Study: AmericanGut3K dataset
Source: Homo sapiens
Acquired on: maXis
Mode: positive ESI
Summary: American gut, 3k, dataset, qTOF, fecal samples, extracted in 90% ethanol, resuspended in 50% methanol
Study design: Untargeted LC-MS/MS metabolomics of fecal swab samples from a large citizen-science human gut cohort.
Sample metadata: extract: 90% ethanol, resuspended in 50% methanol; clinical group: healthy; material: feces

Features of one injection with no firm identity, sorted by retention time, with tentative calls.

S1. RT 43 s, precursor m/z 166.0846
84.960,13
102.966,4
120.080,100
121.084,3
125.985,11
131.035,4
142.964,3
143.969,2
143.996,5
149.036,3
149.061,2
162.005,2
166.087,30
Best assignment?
Mass differences fit CH2O2 to 120.080. By mass alone: 120.080 C8H10N+. Commonly read as 120.080 (phenylalanine immonium), though other structures fit. Formula: undetermined. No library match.

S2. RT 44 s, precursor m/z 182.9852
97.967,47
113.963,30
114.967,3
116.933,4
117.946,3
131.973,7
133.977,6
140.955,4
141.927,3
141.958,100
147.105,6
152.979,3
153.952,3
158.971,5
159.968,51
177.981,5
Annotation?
Reads as inorganic or metal-containing ion.

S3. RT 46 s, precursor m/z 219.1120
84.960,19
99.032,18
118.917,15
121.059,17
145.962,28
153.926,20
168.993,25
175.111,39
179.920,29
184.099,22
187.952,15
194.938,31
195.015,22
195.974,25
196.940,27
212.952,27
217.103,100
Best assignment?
Ion formula probably C12H15N2O2+. This scan alone may not settle the call.

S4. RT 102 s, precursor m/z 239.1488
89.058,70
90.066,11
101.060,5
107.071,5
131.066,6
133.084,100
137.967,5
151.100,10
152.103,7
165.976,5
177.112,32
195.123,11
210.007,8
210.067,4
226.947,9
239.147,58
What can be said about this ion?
Ion formula C10H23O6+; adduct and structure open. This scan alone may not settle the call.

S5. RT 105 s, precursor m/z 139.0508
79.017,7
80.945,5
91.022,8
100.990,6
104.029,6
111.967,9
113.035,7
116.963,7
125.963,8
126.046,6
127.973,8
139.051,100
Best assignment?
Ion formula probably C6H7N2O2+. This scan alone may not settle the call.

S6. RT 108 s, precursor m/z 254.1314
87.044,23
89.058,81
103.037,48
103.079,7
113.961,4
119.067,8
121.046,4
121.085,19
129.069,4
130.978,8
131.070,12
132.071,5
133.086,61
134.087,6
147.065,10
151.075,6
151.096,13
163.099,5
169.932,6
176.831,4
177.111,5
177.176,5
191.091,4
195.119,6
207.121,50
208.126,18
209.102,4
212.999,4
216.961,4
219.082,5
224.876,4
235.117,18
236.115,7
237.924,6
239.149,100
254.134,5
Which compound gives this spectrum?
Formula: undetermined. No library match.

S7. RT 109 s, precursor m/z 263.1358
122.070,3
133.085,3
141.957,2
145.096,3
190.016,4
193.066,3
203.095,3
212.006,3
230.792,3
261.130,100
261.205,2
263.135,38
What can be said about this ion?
Ion formula probably C12H20N2NaO3+. This ion alone may not settle the call.

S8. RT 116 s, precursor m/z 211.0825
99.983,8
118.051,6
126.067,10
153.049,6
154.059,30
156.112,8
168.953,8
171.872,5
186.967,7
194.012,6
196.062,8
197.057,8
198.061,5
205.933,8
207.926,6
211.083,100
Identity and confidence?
Ion formula C8H11N4O3+; adduct and structure open.

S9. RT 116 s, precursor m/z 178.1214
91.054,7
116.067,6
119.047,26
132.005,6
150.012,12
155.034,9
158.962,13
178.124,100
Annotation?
Ion formula C11H16NO+; adduct and structure open. This scan alone may not settle the call.

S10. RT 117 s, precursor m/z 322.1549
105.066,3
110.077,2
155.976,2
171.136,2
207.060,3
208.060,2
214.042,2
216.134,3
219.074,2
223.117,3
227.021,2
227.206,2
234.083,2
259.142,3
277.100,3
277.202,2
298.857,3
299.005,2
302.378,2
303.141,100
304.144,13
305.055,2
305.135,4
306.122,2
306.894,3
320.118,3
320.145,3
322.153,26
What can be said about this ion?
Ion formula probably C19H20N3O2+. This scan alone may not settle the call.

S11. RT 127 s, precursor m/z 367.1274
77.034,3
97.062,2
131.973,3
138.054,3
145.017,10
158.083,3
163.027,6
171.094,2
181.041,2
189.044,9
195.103,3
198.845,2
200.021,2
202.044,2
207.058,9
208.869,2
231.060,2
233.073,7
234.078,3
251.082,13 [C15H11N2O2+ (loss of C5H8O3)]
269.103,2
272.891,2
275.083,4
277.095,11 [C17H13N2O2+ (loss of C3H6O3)]
278.112,3
320.669,3
321.050,2
321.122,100 [C19H17N2O3+ (loss of CH2O2)]
321.813,2
322.125,10
323.127,2
331.920,3
333.218,2
339.223,2
340.233,3
365.180,2
What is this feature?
Ion C20H19N2O5+, likely [M+H]+ of C20H18N2O5; structure open. This scan alone may not settle the call.

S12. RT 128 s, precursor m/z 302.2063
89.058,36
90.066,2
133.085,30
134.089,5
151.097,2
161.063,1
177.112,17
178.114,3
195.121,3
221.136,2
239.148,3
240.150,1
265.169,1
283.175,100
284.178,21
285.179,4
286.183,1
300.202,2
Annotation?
Reads as magnesium adduct ion (MgC16H31O2Na+).

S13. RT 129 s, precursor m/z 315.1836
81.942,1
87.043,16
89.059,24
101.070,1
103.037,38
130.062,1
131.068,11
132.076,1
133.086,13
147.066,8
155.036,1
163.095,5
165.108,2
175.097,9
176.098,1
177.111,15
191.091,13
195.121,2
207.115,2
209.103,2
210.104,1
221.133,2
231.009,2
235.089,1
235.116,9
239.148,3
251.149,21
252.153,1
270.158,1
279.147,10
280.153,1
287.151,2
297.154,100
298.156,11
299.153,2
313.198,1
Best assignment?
Reads as magnesium adduct ion (MgC15H31O3S+).

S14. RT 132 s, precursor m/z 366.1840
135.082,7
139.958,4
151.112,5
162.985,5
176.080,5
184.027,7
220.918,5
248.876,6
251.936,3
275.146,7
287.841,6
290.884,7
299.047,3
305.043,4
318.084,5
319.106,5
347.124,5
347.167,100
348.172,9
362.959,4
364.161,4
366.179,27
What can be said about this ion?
Formula candidates: C18H28N3O3S+ (51% of fragment height). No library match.

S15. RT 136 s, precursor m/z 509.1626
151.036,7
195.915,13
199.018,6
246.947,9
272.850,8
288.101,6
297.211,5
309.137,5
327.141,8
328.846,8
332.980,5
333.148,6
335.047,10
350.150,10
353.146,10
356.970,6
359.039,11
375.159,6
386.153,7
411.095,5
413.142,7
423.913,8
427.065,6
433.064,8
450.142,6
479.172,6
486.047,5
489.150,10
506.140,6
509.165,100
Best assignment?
Ion formula probably C22H30NaO12+. This scan alone may not settle the call.

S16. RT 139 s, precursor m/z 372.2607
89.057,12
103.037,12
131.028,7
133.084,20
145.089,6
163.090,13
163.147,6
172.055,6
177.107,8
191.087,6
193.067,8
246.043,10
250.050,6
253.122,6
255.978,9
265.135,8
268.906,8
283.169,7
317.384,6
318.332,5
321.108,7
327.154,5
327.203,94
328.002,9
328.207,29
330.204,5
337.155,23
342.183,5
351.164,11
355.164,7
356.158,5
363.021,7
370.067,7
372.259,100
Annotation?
Mass differences fit C2H7N to 327.203. By mass alone: 163.147 C12H19+. Formula: undetermined. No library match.
